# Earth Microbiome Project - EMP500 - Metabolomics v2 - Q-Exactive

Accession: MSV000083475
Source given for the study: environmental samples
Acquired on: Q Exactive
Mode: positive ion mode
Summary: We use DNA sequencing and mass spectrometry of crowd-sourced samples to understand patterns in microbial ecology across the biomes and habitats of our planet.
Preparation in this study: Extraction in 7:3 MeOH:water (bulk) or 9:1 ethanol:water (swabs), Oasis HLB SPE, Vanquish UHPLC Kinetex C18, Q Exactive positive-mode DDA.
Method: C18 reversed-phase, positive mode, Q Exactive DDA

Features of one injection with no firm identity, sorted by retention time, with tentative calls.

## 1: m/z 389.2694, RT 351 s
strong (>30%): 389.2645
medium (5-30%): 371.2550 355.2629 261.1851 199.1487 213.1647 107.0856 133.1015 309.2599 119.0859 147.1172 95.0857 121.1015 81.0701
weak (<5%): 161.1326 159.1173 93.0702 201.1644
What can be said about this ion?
By mass alone: 161.1326 C12H17+, 159.1173 C12H15+, 119.0859 C9H11+, 107.0856 C8H11+, 95.0857 C7H11+, 93.0702 C7H9+, 81.0701 C6H9+. No formula scored well. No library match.

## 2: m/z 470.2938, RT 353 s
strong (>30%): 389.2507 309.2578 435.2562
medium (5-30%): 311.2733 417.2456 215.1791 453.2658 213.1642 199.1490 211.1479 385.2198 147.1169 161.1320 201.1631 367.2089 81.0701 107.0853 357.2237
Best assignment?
Ion C25H44NO5S+, likely [M+NH4]+ of C25H40O5S; structure open. Estimated probability 0.72.
Peak assignments: 81.0701 C6H9+; 107.0853 C8H11+; 161.1320 C12H17+; 199.1490 C15H19+; 201.1631 C15H21+; 211.1479 C16H19+; 213.1642 C16H21+; 215.1791 C16H23+; 309.2578 C23H33+; 311.2733 C23H35+; 357.2237 C23H33OS+; 367.2089 C24H31OS+; 385.2198 C24H33O2S+; 389.2507 C24H37O2S+; 417.2456 C25H37O3S+; 435.2562 C25H39O4S+; 453.2658 C25H41O5S+

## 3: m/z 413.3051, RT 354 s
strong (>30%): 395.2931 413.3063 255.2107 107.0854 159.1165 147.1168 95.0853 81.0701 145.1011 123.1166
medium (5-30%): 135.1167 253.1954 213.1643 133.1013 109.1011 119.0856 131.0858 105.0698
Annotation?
Ion formula C27H41O3+; adduct and structure open. Likely class: Steroids and steroid derivatives. Estimated probability 1.00.
Peak assignments: 81.0701 C6H9+; 95.0853 C7H11+; 105.0698 C8H9+; 107.0854 C8H11+; 109.1011 C8H13+; 119.0856 C9H11+; 123.1166 C9H15+; 131.0858 C10H11+; 159.1165 C12H15+; 213.1643 C16H21+; 253.1954 C19H25+; 255.2107 C19H27+; 413.3063 precursor

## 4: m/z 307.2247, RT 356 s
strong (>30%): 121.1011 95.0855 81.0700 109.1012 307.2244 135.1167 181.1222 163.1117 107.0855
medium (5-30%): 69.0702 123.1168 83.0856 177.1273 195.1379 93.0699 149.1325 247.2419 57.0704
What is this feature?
By mass alone: 123.1168 C9H15+, 109.1012 C8H13+, 107.0855 C8H11+, 95.0855 C7H11+, 93.0699 C7H9+, 83.0856 C6H11+, 81.0700 C6H9+, 69.0702 C5H9+, 57.0704 C4H9+. Tentative formulas, best first: C17H32NaO3+ 0.09. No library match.

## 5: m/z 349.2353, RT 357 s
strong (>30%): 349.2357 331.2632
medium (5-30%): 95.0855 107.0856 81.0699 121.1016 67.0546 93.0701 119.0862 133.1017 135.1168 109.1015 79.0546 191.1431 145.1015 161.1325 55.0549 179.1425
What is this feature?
Ion formula probably C19H34NaO4+. A better scan would help confirm this. Estimated probability 0.73.
Peak assignments: 55.0549 C4H7+; 67.0546 C5H7+; 79.0546 C6H7+; 81.0699 C6H9+; 93.0701 C7H9+; 95.0855 C7H11+; 107.0856 C8H11+; 109.1015 C8H13+; 119.0862 C9H11+; 161.1325 C12H17+; 179.1425 C12H19O+; 191.1431 C13H19O+; 349.2357 precursor

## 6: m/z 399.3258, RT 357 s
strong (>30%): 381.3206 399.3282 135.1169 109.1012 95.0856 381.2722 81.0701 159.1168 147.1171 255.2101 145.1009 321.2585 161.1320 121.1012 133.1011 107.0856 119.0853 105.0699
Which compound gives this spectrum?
Ion formula C27H43O2+; adduct and structure open. Likely class: Steroids and steroid derivatives. A better scan would help confirm this. Estimated probability 0.98.
Peak assignments: 81.0701 C6H9+; 95.0856 C7H11+; 105.0699 C8H9+; 107.0856 C8H11+; 109.1012 C8H13+; 119.0853 C9H11+; 159.1168 C12H15+; 161.1320 C12H17+; 255.2101 C19H27+; 321.2585 C24H33+; 399.3282 precursor
Candidates, with the chance of each: 3beta,7beta-Dihydroxy-5beta-cholestan-26-oic acid, CC(CCCC(C)C1CCC2C3C(O)CC4CC(O)CCC4(C)C3CCC12C)C(=O)O as [M+H-2H2O]+ (0.19); 3-hydroxy-5-cholestenoic acid, CC(CCCC(C)C1CCC2C3CC=C4CC(O)CCC4(C)C3CCC12C)C(=O)O as [M+H-H2O]+ (0.18); none of these (0.63)

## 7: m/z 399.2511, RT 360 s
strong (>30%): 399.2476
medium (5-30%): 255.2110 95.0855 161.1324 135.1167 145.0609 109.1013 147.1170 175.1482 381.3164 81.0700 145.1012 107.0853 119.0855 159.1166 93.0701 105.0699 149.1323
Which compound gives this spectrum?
By mass alone: 161.1324 C12H17+, 159.1166 C12H15+, 149.1323 C11H17+, 145.0609 C5H9N2O3+, 119.0855 C9H11+, 109.1013 C8H13+, 107.0853 C8H11+, 105.0699 C8H9+, 95.0855 C7H11+, 93.0701 C7H9+, 81.0700 C6H9+. No formula scored well. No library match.

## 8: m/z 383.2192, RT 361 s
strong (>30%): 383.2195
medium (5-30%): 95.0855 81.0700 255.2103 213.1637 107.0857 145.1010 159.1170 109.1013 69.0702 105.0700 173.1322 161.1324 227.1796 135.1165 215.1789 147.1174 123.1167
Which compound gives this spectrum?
Ion formula probably C22H32NaO4+. Estimated probability 0.80.
Peak assignments: 69.0702 C5H9+; 81.0700 C6H9+; 95.0855 C7H11+; 105.0700 C8H9+; 107.0857 C8H11+; 109.1013 C8H13+; 123.1167 C9H15+; 159.1170 C12H15+; 161.1324 C12H17+; 173.1322 C13H17+; 213.1637 C16H21+; 215.1789 C16H23+; 227.1796 C17H23+; 255.2103 C19H27+; 383.2195 precursor

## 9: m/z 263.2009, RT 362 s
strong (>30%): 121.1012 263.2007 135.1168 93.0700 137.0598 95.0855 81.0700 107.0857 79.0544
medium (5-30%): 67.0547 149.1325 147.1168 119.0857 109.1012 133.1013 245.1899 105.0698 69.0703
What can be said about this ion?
A weak lead: FA 17:3;O, C17H28O3, [M+H-H2O]+. Estimated probability 0.56.
Peak assignments: 67.0547 C5H7+; 69.0703 C5H9+; 79.0544 C6H7+; 81.0700 C6H9+; 93.0700 C7H9+; 95.0855 C7H11+; 105.0698 C8H9+; 107.0857 C8H11+; 109.1012 C8H13+; 119.0857 C9H11+; 137.0598 C8H9O2+; 149.1325 C11H17+; 245.1899 C17H25O+; 263.2007 precursor

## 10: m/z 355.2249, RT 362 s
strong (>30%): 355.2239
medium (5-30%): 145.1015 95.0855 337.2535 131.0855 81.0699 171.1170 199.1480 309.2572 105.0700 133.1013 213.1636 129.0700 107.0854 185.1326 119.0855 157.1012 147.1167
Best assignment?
Ion formula probably C21H32NaO3+. Estimated probability 0.72.
Peak assignments: 81.0699 C6H9+; 95.0855 C7H11+; 105.0700 C8H9+; 107.0854 C8H11+; 119.0855 C9H11+; 129.0700 C10H9+; 131.0855 C10H11+; 157.1012 C12H13+; 171.1170 C13H15+; 185.1326 C14H17+; 199.1480 C15H19+; 213.1636 C16H21+; 355.2239 precursor

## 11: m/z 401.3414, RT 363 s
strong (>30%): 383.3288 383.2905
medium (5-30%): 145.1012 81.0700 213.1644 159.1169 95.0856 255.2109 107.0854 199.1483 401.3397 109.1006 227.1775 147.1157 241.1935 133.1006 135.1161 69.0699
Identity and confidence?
Ion formula C27H45O2+; adduct and structure open. Likely class: Steroids and steroid derivatives. Estimated probability 1.00.
Peak assignments: 69.0699 C5H9+; 81.0700 C6H9+; 95.0856 C7H11+; 107.0854 C8H11+; 109.1006 C8H13+; 159.1169 C12H15+; 199.1483 C15H19+; 213.1644 C16H21+; 255.2109 C19H27+; 401.3397 precursor

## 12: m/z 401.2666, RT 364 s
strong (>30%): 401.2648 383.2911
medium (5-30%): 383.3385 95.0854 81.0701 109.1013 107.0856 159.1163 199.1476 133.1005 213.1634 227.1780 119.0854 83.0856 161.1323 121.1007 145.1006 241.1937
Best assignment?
By mass alone: 161.1323 C12H17+, 119.0854 C9H11+, 109.1013 C8H13+, 107.0856 C8H11+, 95.0854 C7H11+, 83.0856 C6H11+, 81.0701 C6H9+. No formula scored well. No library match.

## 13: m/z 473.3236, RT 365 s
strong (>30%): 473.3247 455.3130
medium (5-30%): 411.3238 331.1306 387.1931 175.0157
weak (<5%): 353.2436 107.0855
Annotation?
Ion formula probably C27H46NaO5+. Estimated probability 0.65.
Peak assignments: 107.0855 C8H11+; 411.3238 C26H44NaO2+; 455.3130 C27H44NaO4+; 473.3247 precursor

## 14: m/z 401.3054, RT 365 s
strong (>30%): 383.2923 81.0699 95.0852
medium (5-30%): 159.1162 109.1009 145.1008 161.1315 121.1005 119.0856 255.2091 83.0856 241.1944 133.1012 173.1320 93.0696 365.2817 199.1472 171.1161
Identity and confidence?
Ion formula C26H41O3+; adduct and structure open. Likely class: Steroids and steroid derivatives. Estimated probability 1.00.
Peak assignments: 81.0699 C6H9+; 83.0856 C6H11+; 93.0696 C7H9+; 95.0852 C7H11+; 109.1009 C8H13+; 119.0856 C9H11+; 159.1162 C12H15+; 161.1315 C12H17+; 171.1161 C13H15+; 173.1320 C13H17+; 241.1944 C18H25+
Candidates, with the chance of each: Inecalcitol, CC(CC#CC(C)(C)O)C1CCC2C(=CC=C3CC(O)CC(O)C3)CCCC21C as [M+H]+ (0.11); Dihomoavicholic acid, CC(CCCCC(=O)O)C1C(O)CC2C3C(O)CC4CC(O)CCC4(C)C3CCC21C as [M+H-2H2O]+ (0.06); CC(CCCCC(=O)O)C1CCC2C3C(O)C(O)C4CC(O)CCC4(C)C3CCC12C as [M+H-2H2O]+ (0.05); none of these (0.78)

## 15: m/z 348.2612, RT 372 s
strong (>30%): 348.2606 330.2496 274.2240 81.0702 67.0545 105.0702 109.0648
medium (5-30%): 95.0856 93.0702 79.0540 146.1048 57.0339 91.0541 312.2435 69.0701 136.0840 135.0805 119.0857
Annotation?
Ion formula C22H35O3+; adduct and structure open. The selected precursor is its M+1 isotope peak. Estimated probability 0.92.

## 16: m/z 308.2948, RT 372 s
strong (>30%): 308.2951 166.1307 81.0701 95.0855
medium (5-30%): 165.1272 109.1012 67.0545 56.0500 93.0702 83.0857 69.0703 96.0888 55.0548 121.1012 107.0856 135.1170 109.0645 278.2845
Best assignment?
Ion formula probably C20H38NO+. Estimated probability 0.55.
Peak assignments: 55.0548 C4H7+; 56.0500 C3H6N+; 67.0545 C5H7+; 69.0703 C5H9+; 81.0701 C6H9+; 83.0857 C6H11+; 93.0702 C7H9+; 95.0855 C7H11+; 107.0856 C8H11+; 109.0645 C7H9O+; 109.1012 C8H13+; 165.1272 C11H17O+; 278.2845 C19H36N+; 308.2951 precursor
Candidates for C20H37NO [M+H]+, with the chance of each: CC1CCC(O)C2(C)CCC3C(C)(N)CCC(CC12)C3(C)C (0.05); CC1CCC2CC3C(C)CCC(N)(O)C3(C)CCC1C2(C)C (0.04); none of these (0.91)

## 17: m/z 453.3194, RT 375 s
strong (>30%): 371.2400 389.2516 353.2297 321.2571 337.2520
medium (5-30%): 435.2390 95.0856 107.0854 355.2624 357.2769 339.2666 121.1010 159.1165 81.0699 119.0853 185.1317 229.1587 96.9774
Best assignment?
Ion formula probably C24H46NaO6+. A better scan would help confirm this. Estimated probability 0.77.
Peak assignments: 81.0699 C6H9+; 95.0856 C7H11+; 107.0854 C8H11+; 119.0853 C9H11+; 159.1165 C12H15+; 185.1317 C14H17+; 229.1587 C16H21O+; 353.2297 C18H34NaO5+; 371.2400 C18H36NaO6+
Candidates for C24H46O6 [M+Na]+, with the chance of each: Diglyceryl monooleate, CCCCCCCCC=CCCCCCCCC(=O)OCC(O)COCC(O)CO (0.07); CCCCCCCCC=CCCCCCCCC(=O)OC(O)CCOCCC(O)O (0.03); Sorbitan stearate, CCCCCCCCCCCCCCCCCC(=O)OCC(O)C1OCC(O)C1O (0.03); none of these (0.87)

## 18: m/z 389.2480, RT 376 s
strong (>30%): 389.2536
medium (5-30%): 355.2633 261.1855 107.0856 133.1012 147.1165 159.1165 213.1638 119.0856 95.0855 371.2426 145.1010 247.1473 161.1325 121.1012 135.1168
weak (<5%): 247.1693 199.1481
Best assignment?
By mass alone: 161.1325 C12H17+, 159.1165 C12H15+, 119.0856 C9H11+, 107.0856 C8H11+, 95.0855 C7H11+. No formula scored well. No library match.

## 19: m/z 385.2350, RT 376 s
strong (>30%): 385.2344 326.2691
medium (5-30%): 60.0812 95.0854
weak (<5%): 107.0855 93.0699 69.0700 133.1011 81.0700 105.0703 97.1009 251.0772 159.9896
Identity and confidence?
Ion formula probably C22H34NaO4+. Another ion of the same compound would help confirm this.

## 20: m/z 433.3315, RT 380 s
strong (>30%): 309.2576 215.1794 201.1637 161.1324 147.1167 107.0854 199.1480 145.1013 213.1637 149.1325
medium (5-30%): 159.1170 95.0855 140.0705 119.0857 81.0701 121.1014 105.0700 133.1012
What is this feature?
Ion formula C27H45O4+; adduct and structure open. Likely class: Steroids and steroid derivatives. Estimated probability 0.99.
Peak assignments: 81.0701 C6H9+; 95.0855 C7H11+; 105.0700 C8H9+; 107.0854 C8H11+; 119.0857 C9H11+; 149.1325 C11H17+; 159.1170 C12H15+; 161.1324 C12H17+; 199.1480 C15H19+; 201.1637 C15H21+; 213.1637 C16H21+; 215.1794 C16H23+
Candidates, with the chance of each: C=CCOC(=O)CCC(C)C1CCC2C3CCC4CC(O)CCC4(C)C3CC(O)C12C as [M+H]+ (0.16); CC(CCC(=O)OCCCO)C1CCC2C3CCC4CC(O)CCC4(C)C3CC(O)C12C as [M+H-H2O]+ (0.08); CC(CC(=O)OCCOCCO)C1CCC2C3CCC4CC(O)CCC4(C)C3CCC12C as [M+H-H2O]+ (in silico) (0.03); none of these (0.73)

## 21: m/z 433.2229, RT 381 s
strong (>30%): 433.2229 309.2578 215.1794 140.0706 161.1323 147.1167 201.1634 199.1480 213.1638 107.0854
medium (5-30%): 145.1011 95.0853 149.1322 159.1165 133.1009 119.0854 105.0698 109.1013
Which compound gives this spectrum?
By mass alone: 161.1323 C12H17+, 159.1165 C12H15+, 149.1322 C11H17+, 140.0706 C7H10NO2+, 119.0854 C9H11+, 109.1013 C8H13+, 107.0854 C8H11+, 105.0698 C8H9+, 95.0853 C7H11+. No formula scored well. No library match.

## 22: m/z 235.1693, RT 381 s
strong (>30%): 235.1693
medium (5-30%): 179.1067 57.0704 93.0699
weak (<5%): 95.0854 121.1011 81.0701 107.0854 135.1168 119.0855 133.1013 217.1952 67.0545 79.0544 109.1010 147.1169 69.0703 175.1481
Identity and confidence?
Ion formula C15H23O2+; adduct and structure open. A better scan would help confirm this. Estimated probability 0.98.
Peak assignments: 57.0704 C4H9+; 67.0545 C5H7+; 69.0703 C5H9+; 79.0544 C6H7+; 81.0701 C6H9+; 93.0699 C7H9+; 95.0854 C7H11+; 107.0854 C8H11+; 109.1010 C8H13+; 119.0855 C9H11+; 175.1481 C13H19+; 179.1067 C11H15O2+; 235.1693 precursor

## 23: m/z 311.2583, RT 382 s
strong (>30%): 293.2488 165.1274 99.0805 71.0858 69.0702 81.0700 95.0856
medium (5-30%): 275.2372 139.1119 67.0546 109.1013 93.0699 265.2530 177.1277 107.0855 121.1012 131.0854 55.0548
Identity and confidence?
Ion formula C19H35O3+; adduct and structure open. Estimated probability 0.99.
Peak assignments: 55.0548 C4H7+; 67.0546 C5H7+; 69.0702 C5H9+; 71.0858 C5H11+; 81.0700 C6H9+; 93.0699 C7H9+; 95.0856 C7H11+; 99.0805 C6H11O+; 107.0855 C8H11+; 109.1013 C8H13+; 131.0854 C10H11+; 139.1119 C9H15O+; 165.1274 C11H17O+; 265.2530 C18H33O+; 275.2372 C19H31O+

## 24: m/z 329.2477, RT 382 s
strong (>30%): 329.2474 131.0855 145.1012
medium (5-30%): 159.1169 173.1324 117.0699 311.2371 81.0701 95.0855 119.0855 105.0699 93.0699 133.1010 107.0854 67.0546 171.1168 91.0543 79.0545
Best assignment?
Likely the lipid FA 22:5;O (C22H34O3, [M+H-H2O]+). Estimated probability 0.83.
Peak assignments: 67.0546 C5H7+; 79.0545 C6H7+; 81.0701 C6H9+; 91.0543 C7H7+; 93.0699 C7H9+; 95.0855 C7H11+; 105.0699 C8H9+; 107.0854 C8H11+; 117.0699 C9H9+; 119.0855 C9H11+; 131.0855 C10H11+; 159.1169 C12H15+; 171.1168 C13H15+; 173.1324 C13H17+; 311.2371 C22H31O+; 329.2474 precursor

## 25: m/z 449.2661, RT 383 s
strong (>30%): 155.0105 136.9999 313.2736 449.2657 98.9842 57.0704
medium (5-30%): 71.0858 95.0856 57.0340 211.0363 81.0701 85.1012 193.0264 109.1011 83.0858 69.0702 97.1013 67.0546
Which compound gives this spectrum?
By mass alone: 109.1011 C8H13+, 97.1013 C7H13+, 95.0856 C7H11+, 85.1012 C6H13+, 83.0858 C6H11+, 81.0701 C6H9+, 71.0858 C5H11+, 69.0702 C5H9+, 67.0546 C5H7+, 57.0340 C3H5O+. Tentative formulas, best first: C22H42O7P+ 0.30. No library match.
